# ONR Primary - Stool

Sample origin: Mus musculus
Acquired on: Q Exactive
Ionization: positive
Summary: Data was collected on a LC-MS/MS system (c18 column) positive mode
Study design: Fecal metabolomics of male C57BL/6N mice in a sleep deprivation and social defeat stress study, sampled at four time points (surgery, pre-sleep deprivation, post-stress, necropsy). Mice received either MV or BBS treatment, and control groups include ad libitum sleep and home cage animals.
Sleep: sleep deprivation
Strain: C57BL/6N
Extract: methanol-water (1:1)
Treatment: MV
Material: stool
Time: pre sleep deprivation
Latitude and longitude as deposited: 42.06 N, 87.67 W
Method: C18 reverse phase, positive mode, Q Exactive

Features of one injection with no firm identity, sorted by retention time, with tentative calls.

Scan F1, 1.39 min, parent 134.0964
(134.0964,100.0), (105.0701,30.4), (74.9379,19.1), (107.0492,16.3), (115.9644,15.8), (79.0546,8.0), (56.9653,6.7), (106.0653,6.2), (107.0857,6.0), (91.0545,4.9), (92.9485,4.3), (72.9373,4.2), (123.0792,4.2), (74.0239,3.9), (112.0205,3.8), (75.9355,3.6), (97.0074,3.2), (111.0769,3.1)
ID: The ion is C9H12N+. May be an in-source fragment.

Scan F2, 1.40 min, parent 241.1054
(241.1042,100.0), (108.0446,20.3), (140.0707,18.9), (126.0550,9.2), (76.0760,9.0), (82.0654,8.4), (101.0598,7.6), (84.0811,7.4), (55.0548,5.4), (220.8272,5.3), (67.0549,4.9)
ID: Low-mass fragments fit 108.0446 C6H6NO+, 101.0598 C5H9O2+, 84.0811 C5H10N+, 82.0654 C5H8N+, 76.0760 C3H10NO+, 67.0549 C5H7+, 55.0548 C4H7+.

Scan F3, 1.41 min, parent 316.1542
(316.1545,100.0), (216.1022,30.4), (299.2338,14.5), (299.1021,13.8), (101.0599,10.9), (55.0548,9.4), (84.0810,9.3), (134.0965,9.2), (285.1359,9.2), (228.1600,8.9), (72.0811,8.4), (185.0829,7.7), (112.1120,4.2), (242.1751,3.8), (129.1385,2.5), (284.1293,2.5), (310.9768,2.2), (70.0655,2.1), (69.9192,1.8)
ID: Best ion formula, uncertain: C18H22NO4+.
Annotated peaks: 55.0548: C4H7+; 70.0655: C4H8N+; 72.0811: C4H10N+; 84.0810: C5H10N+; 101.0599: C5H9O2+; 112.1120: C7H14N+; 134.0965: C9H12N+ (C9H10O4 lost); 185.0829: C12H11NO+•; 216.1022: C13H14NO2+ (C5H8O2 lost); 284.1293: C17H18NO3+ (CH4O lost); 285.1359: C17H19NO3+•; 316.1545: C18H22NO4+ precursor

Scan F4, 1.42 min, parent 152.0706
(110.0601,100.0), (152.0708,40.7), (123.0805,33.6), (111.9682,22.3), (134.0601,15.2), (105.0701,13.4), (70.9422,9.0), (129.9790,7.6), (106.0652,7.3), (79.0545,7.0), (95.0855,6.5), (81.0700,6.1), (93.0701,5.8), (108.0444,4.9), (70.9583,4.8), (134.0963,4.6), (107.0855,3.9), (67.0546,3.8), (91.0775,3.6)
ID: Likely formula C8H9NO2 ([M+H]+, ion C8H10NO2+).
Annotated peaks: 79.0545: C6H7+ (C2H3NO2 lost); 81.0700: C6H9+ (C2HNO2 lost); 93.0701: C7H9+ (CHNO2 lost); 106.0652: C7H8N+ (CH2O2 lost); 108.0444: C6H6NO+ (C2H4O lost); 110.0601: C6H8NO+ (C2H2O lost); 134.0601: C8H8NO+ (H2O lost); 152.0708: C8H10NO2+ precursor
Possible structures for C8H9NO2 [M+H]+ (probability): Acetaminophen, CC(=O)Nc1ccc(O)cc1, p=0.47; 3-Acetamidophenol, CC(=O)Nc1cccc(O)c1, p=0.13; N-(6-oxocyclohexa-1,4-dien-1-yl)acetamide, CC(=O)NC1=CCC=CC1=O, p=0.03; not listed, p=0.37

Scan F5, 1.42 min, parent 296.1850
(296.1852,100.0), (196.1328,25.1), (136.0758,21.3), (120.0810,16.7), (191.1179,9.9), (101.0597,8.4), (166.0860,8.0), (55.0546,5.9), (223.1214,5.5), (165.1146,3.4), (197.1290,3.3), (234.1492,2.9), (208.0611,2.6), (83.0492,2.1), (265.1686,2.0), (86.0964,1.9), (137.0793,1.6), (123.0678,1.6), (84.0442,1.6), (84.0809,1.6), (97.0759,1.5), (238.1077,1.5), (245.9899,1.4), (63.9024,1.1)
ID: Best ion formula, uncertain: C16H26NO4+. A better scan would help confirm this.
Annotated peaks: 55.0546: C4H7+; 83.0492: C5H7O+; 84.0442: C4H6NO+; 84.0809: C5H10N+; 86.0964: C5H12N+; 101.0597: C5H9O2+ (C11H17NO2 lost); 120.0810: C8H10N+ (C8H16O4 lost); 136.0758: C8H10NO+ (C8H16O3 lost); 165.1146: C10H15NO+•; 166.0860: C9H12NO2+ (C7H14O2 lost); 196.1328: C11H18NO2+ (C5H8O2 lost); 234.1492: C14H20NO2+ (C2H6O2 lost); 238.1077: C12H16NO4+ (C4H10 lost); 296.1852: C16H26NO4+ precursor

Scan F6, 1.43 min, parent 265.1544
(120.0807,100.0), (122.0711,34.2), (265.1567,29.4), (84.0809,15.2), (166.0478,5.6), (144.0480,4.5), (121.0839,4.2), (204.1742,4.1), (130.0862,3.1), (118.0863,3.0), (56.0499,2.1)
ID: Likely Phenylalanylvaline, CC(C)C(NC(=O)C(N)Cc1ccccc1)C(=O)O or a close isomer (C14H20N2O3, [M+H]+). Class: Carboxylic acids and derivatives.
Annotated peaks: 84.0809: C5H10N+ (C9H11NO3 lost); 120.0807: C8H10N+ (C6H11NO3 lost); 265.1567: C14H21N2O3+ precursor
Possible structures for C14H20N2O3 [M+H]+ (probability): Phenylalanylvaline, CC(C)C(NC(=O)C(N)Cc1ccccc1)C(=O)O, p=0.87; not listed, p=0.13

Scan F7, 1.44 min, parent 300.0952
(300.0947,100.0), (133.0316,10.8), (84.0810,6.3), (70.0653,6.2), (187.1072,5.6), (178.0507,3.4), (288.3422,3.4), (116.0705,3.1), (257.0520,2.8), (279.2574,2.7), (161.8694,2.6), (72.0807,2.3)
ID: Low-mass fragments fit 116.0705 C5H10NO2+, 84.0810 C5H10N+, 72.0807 C4H10N+, 70.0653 C4H8N+.

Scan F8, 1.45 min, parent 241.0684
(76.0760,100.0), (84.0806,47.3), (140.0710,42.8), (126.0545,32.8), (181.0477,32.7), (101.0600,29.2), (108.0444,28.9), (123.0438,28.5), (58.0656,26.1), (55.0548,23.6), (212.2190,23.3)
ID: Mass differences fit C2H4O2 to 181.0477. Low-mass fragments fit 108.0444 C6H6NO+, 101.0600 C5H9O2+, 76.0760 C3H10NO+, 58.0656 C3H8N+, 55.0548 C4H7+.

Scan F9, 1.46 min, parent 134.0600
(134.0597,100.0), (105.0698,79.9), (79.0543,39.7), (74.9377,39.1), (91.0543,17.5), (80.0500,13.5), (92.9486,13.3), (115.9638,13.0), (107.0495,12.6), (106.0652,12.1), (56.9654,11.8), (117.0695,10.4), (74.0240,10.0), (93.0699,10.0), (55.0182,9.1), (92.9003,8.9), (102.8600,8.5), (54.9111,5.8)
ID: Best ion formula, uncertain: C8H8NO+.

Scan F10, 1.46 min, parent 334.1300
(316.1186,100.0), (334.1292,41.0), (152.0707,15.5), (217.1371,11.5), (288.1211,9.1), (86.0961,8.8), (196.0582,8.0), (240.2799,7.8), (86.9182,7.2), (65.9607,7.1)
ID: Mass differences fit H2O to 316.1186. Low-mass fragments fit 152.0707 C8H10NO2+, 86.0961 C5H12N+.

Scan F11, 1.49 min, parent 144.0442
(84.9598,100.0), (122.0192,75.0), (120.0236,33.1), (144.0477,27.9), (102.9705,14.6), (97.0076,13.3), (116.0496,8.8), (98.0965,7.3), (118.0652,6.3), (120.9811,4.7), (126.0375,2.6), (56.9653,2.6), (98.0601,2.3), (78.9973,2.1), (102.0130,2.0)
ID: Best ion formula, uncertain: C9H6NO+. A better scan would help confirm this. Much of the strong signal is not assigned to this ion.

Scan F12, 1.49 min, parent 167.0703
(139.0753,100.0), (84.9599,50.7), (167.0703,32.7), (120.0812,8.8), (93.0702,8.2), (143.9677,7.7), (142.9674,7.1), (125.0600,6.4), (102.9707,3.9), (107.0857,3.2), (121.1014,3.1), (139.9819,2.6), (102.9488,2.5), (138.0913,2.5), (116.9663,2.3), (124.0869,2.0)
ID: Best ion formula, uncertain: C9H11O3+.
Annotated peaks: 93.0702: C7H9+ (C2H2O3 lost); 125.0600: C7H9O2+ (C2H2O lost); 139.0753: C8H11O2+ (CO lost); 167.0703: C9H11O3+ precursor
Possible structures for C9H10O3 [M+H]+ (probability): 3,5-Dimethoxybenzaldehyde, COc1cc(C=O)cc(OC)c1, p=0.47; not listed, p=0.53

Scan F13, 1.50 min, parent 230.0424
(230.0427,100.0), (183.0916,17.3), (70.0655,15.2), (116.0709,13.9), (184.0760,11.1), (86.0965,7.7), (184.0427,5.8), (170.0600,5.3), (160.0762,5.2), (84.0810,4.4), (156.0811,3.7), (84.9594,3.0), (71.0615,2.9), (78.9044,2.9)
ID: Low-mass fragments fit 116.0709 C5H10NO2+, 70.0655 C4H8N+.

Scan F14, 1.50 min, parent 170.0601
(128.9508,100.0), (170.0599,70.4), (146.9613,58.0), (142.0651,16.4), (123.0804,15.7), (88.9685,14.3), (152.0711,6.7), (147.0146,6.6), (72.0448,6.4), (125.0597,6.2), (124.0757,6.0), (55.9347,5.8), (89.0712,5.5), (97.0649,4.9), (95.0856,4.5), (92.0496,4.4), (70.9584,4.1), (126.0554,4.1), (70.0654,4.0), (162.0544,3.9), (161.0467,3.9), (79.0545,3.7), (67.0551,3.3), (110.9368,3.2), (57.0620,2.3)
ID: The ion is C11H8NO+. Much of the strong signal is not assigned to this ion.

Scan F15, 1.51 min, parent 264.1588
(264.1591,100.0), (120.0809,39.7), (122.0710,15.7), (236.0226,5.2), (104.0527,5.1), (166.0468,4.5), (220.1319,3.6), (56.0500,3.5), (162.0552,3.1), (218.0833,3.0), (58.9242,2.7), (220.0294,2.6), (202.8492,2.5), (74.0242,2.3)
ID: Best ion formula, uncertain: C15H22NO3+. The call may need more than this one scan.
Annotated peaks: 56.0500: C3H6N+; 74.0242: C2H4NO2+ (C13H18O lost); 120.0809: C8H10N+ (C7H12O3 lost); 162.0552: C9H8NO2+ (C6H14O lost); 264.1591: C15H22NO3+ precursor
